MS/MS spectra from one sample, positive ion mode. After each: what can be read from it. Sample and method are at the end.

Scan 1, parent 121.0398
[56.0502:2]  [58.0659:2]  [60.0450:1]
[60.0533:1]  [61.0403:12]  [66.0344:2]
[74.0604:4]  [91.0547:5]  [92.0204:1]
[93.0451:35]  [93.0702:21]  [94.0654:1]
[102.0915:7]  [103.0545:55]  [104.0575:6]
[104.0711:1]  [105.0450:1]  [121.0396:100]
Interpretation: C6H5N2O+; most likely C6H4N2O as [M+H]+. No structure assigned. Elutes at 104 s.

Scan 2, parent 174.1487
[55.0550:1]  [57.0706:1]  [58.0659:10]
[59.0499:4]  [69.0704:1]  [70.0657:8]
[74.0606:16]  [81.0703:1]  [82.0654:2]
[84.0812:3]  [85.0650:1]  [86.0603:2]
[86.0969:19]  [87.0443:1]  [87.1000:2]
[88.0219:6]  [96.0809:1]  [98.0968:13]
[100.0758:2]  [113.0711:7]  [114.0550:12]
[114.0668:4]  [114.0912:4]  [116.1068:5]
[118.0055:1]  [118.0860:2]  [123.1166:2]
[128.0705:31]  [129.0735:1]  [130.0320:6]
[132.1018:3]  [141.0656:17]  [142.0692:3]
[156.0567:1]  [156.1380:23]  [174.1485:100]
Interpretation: The ion is C9H20NO2+. Confidence 0.99. Elutes at 109 s.
Fragment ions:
- 58.0659 C3H8N+
- 59.0499 C3H7O+
- 69.0704 C5H9+
- 70.0657 C4H8N+
- 74.0606 C3H8NO+
- 81.0703 C6H9+ (C3H11NO2 lost)
- 82.0654 C5H8N+ (C4H12O2 lost)
- 84.0812 C5H10N+ (C4H10O2 lost)
- 86.0603 C4H8NO+ (C5H12O lost)
- 86.0969 C5H12N+ (C4H8O2 lost)
- 98.0968 C6H12N+ (C3H8O2 lost)
- 100.0758 C5H10NO+ (C4H10O lost)
- 114.0912 C6H12NO+ (C3H8O lost)
- 116.1068 C6H14NO+ (C3H6O lost)
- 118.0860 C5H12NO2+ (C4H8 lost)
- 132.1018 C6H14NO2+ (C3H6 lost)
- 156.1380 C9H18NO+ (H2O lost)
- 174.1485 C9H20NO2+ precursor

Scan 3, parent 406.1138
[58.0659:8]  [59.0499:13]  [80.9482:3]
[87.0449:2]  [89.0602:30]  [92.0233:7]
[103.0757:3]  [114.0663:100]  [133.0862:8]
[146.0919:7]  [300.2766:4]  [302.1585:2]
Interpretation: Small ions: 133.0862 C6H13O3+, 114.0663 C4H8N3O+, 89.0602 C4H9O2+. Commonly read as 89.0602 (polyethylene glycol unit), though other structures fit. Elutes at 102 s.

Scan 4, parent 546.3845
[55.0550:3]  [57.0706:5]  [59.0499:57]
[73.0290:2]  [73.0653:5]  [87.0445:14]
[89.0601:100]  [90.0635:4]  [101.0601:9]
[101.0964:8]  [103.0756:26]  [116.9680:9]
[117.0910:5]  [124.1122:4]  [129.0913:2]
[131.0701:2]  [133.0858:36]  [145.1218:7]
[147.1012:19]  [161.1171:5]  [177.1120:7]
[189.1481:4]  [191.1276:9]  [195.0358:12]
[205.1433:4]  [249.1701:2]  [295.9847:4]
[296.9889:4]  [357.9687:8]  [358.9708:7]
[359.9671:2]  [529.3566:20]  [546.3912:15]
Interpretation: Ion formula probably C25H56NO11+. Likely class: Organooxygen compounds. Confidence 0.61. Elutes at 114 s.
Structure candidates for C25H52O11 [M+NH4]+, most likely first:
- CCCCOCCOCCOCCOCCOCCOCCOCCOCCOCCOCCOC: 24%
- not listed: 76%
Fragment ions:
- 57.0706 C4H9+
- 59.0499 C3H7O+
- 73.0653 C4H9O+
- 87.0445 C4H7O2+
- 89.0601 C4H9O2+
- 101.0601 C5H9O2+
- 101.0964 C6H13O+
- 103.0756 C5H11O2+
- 117.0910 C6H13O2+
- 133.0858 C6H13O3+
- 145.1218 C8H17O2+
- 147.1012 C7H15O3+
- 161.1171 C8H17O3+
- 177.1120 C8H17O4+
- 191.1276 C9H19O4+
- 205.1433 C10H21O4+
- 546.3912 C25H56NO11+ precursor

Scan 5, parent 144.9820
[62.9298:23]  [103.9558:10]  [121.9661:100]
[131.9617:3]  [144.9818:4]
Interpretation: Likely inorganic or metal-containing ion. Confidence 0.80. Elutes at 22 s.

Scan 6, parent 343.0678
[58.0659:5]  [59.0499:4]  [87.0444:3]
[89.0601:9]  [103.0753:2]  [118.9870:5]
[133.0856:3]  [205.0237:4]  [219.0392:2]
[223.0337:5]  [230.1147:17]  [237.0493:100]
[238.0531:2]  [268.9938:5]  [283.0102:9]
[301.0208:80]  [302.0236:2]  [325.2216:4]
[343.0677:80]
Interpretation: Neutral losses: C3H6 to 301.0208. Small ions: 89.0601 C4H9O2+. Elutes at 103 s.

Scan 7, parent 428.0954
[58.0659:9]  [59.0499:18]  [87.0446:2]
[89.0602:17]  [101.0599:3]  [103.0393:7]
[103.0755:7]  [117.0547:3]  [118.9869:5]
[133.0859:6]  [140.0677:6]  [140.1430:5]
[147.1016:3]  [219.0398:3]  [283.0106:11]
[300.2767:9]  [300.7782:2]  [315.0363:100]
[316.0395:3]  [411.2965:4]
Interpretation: Small ions: 133.0859 C6H13O3+, 103.0755 C5H11O2+, 103.0393 C4H7O3+, 89.0602 C4H9O2+. Commonly read as 89.0602 (polyethylene glycol unit), though other structures fit. Elutes at 104 s.

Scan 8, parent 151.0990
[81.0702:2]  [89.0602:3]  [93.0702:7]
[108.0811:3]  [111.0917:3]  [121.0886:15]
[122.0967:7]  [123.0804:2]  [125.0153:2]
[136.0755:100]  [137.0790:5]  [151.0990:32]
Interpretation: Neutral losses: CH2O to 121.0886. Small ions: 122.0967 C8H12N+, 93.0702 C7H9+. Elutes at 110 s.

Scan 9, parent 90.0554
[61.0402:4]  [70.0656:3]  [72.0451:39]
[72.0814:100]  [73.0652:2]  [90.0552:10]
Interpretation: Neutral losses: H2O to 72.0451. Small ions: 72.0451 C3H6NO+. Elutes at 98 s.

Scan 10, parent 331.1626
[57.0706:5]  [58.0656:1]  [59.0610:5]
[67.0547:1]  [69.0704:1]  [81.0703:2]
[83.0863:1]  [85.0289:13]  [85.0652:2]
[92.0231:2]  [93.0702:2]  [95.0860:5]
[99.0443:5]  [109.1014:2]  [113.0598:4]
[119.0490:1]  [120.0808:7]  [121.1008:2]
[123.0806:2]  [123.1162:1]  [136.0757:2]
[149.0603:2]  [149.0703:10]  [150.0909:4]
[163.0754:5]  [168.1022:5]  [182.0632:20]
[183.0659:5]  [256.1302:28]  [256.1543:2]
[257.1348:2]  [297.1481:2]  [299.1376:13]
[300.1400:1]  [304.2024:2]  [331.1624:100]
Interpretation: Neutral losses: CH4O to 299.1376. Small ions: 136.0757 C8H10NO+, 123.0806 C8H11O+, 120.0808 C8H10N+, 113.0598 C6H9O2+, 109.1014 C8H13+, 99.0443 C5H7O2+, 95.0860 C7H11+, 93.0702 C7H9+, 85.0652 C5H9O+, 85.0289 C4H5O2+, 81.0703 C6H9+, 59.0610 C2H7N2+, 57.0706 C4H9+. Commonly read as 120.0808 (phenylalanine immonium), though other structures fit. Elutes at 115 s.

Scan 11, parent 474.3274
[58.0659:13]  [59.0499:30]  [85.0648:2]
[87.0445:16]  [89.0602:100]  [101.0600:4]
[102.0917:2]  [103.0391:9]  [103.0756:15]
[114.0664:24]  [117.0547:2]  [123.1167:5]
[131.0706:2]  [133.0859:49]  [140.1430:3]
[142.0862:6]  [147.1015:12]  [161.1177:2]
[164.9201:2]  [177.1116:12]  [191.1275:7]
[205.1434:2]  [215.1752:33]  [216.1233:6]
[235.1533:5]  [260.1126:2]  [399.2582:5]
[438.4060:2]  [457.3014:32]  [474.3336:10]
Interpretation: C21H48NO10+; most likely C21H44O10 as [M+NH4]+. No structure assigned. Likely class: Organooxygen compounds. Confidence 0.76. Elutes at 100 s.
Fragment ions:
- 59.0499 C3H7O+
- 87.0445 C4H7O2+
- 89.0602 C4H9O2+
- 101.0600 C5H9O2+
- 103.0391 C4H7O3+
- 103.0756 C5H11O2+
- 123.1167 C9H15+
- 133.0859 C6H13O3+
- 147.1015 C7H15O3+
- 177.1116 C8H17O4+
- 191.1275 C9H19O4+
- 216.1233 C10H18NO4+
- 457.3014 C21H45O10+ (NH3 lost)
- 474.3336 C21H48NO10+ precursor

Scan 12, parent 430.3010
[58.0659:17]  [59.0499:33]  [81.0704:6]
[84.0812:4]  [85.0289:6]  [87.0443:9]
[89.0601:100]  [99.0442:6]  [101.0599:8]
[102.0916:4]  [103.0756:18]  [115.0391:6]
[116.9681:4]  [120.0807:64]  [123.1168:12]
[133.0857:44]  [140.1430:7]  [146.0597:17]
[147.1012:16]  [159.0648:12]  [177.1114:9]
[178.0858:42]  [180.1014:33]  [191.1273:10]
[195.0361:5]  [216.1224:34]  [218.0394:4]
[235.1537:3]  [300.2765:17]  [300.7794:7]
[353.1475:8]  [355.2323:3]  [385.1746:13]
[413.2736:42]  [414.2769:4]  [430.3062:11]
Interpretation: Ion formula probably C19H44NO9+. Likely class: Organooxygen compounds. Confidence 0.81. Elutes at 110 s.
Fragment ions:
- 59.0499 C3H7O+
- 81.0704 C6H9+
- 85.0289 C4H5O2+
- 87.0443 C4H7O2+
- 89.0601 C4H9O2+
- 99.0442 C5H7O2+
- 101.0599 C5H9O2+
- 103.0756 C5H11O2+
- 115.0391 C5H7O3+
- 123.1168 C9H15+
- 133.0857 C6H13O3+
- 147.1012 C7H15O3+
- 159.0648 C7H11O4+
- 178.0858 C10H12NO2+
- 180.1014 C10H14NO2+
- 191.1273 C9H19O4+
- 430.3062 C19H44NO9+ precursor

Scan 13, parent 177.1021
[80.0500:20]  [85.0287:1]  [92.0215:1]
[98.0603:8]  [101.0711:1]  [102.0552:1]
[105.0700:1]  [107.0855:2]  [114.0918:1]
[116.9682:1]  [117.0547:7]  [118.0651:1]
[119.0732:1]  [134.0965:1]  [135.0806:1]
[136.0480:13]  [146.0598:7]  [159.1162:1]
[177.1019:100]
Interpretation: Likely cotinine, CN1C(=O)CCC1c1cccnc1 (C10H12N2O, [M+H]+). Confidence 0.83. Elutes at 109 s.
Structure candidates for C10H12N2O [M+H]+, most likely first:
- cotinine, CN1C(=O)CCC1c1cccnc1: 83%
- not listed: 17%
Fragment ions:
- 80.0500 C5H6N+ (C5H7NO lost)
- 98.0603 C5H8NO+ (C5H5N lost)
- 101.0711 C4H9N2O+ (C6H4 lost)
- 105.0700 C8H9+ (C2H4N2O lost)
- 107.0855 C8H11+ (C2H2N2O lost)
- 118.0651 C8H8N+ (C2H5NO lost)
- 134.0965 C9H12N+ (HNCO lost)
- 135.0806 C9H11O+ (CH2N2 lost)
- 146.0598 C9H8NO+ (CH5N lost)
- 177.1019 C10H13N2O+ precursor

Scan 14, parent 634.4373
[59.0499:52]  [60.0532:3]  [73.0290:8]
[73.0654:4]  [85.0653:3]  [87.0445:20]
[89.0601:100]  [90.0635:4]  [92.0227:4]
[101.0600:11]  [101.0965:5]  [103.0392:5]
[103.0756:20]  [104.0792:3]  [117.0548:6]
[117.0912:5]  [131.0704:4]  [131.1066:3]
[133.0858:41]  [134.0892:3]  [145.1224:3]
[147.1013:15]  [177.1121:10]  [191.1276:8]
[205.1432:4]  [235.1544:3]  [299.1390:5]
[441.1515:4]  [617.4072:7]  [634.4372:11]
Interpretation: C29H64NO13+; most likely C29H60O13 as [M+NH4]+. No structure assigned. Likely class: Organooxygen compounds. Confidence 0.87. Elutes at 112 s.
Structure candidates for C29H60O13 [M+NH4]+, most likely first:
- CCCCOCCOCCOCCOCCOCCOCCOCCOCCOCCOCCOCCOCCOC: 14%
- not listed: 86%
Fragment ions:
- 59.0499 C3H7O+
- 73.0290 C3H5O2+
- 73.0654 C4H9O+
- 87.0445 C4H7O2+
- 89.0601 C4H9O2+
- 101.0600 C5H9O2+
- 101.0965 C6H13O+
- 103.0392 C4H7O3+
- 103.0756 C5H11O2+
- 117.0548 C5H9O3+
- 117.0912 C6H13O2+
- 133.0858 C6H13O3+
- 147.1013 C7H15O3+
- 177.1121 C8H17O4+
- 191.1276 C9H19O4+
- 634.4372 C29H64NO13+ precursor

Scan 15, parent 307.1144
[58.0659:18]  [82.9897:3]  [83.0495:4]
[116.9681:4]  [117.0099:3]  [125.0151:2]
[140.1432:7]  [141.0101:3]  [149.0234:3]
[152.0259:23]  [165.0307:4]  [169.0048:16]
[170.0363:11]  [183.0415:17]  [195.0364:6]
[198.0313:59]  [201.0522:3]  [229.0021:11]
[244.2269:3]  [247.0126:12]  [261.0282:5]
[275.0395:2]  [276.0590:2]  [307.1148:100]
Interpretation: Reads as calcium adduct ion (CaC8H24N2O6Na+). Confidence 0.55. Elutes at 108 s.

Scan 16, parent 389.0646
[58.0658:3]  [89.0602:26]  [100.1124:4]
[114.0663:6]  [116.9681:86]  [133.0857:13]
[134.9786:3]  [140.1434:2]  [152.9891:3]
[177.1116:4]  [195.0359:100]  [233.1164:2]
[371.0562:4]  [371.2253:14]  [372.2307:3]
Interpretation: The ion at 195.0359 would be the monomer if this is a proton-bound dimer. Small ions: 114.0663 C4H8N3O+, 89.0602 C4H9O2+. Commonly read as 89.0602 (polyethylene glycol unit), though other structures fit. Elutes at 100 s.

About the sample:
Organism or sample type: Homo sapiens
Mass spectrometer: Q-Exactive MS
Study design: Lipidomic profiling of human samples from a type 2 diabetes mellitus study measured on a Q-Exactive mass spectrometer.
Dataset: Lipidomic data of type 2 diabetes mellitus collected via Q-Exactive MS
Tags: metabolomics
